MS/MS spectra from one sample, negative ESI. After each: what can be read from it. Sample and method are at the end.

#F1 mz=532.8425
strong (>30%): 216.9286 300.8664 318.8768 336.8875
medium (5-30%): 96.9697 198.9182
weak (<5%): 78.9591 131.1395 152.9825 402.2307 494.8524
Likely inorganic or metal-containing ion.

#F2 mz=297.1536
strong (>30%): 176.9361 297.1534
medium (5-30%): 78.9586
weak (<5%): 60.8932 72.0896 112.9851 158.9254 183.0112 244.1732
Likely inorganic or metal-containing ion.

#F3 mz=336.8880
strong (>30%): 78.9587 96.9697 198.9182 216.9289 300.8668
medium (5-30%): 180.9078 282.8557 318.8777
Likely inorganic or metal-containing ion.

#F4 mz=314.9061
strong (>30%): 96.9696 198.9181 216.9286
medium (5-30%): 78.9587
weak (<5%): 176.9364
Likely inorganic or metal-containing ion.

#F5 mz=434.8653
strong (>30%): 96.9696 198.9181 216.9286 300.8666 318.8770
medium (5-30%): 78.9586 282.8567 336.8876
Likely inorganic or metal-containing ion.

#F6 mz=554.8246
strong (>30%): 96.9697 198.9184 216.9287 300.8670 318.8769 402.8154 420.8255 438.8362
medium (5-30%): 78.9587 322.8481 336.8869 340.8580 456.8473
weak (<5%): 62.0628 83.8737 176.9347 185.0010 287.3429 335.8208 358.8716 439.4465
Likely inorganic or metal-containing ion.

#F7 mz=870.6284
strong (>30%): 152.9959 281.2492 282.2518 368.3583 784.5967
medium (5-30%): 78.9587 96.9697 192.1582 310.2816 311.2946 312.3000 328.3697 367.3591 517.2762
C48H89NO10P-; most likely C48H90NO10P as [M-H]-. No structure assigned. Likely class: Glycerophospholipids. This scan alone may not settle the call.

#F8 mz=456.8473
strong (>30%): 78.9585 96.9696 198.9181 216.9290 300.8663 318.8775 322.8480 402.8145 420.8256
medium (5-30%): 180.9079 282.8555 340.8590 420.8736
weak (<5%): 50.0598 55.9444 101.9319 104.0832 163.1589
Likely inorganic or metal-containing ion.

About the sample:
Source: Homo sapiens
Instrument: Thermo Q Exactive Orbitrap
Method: negative polarity, reversed-phase C18
Material: LNCaP AI cells
Strain: LNCaP AI
Extract: butanol-methanol (1:1)
This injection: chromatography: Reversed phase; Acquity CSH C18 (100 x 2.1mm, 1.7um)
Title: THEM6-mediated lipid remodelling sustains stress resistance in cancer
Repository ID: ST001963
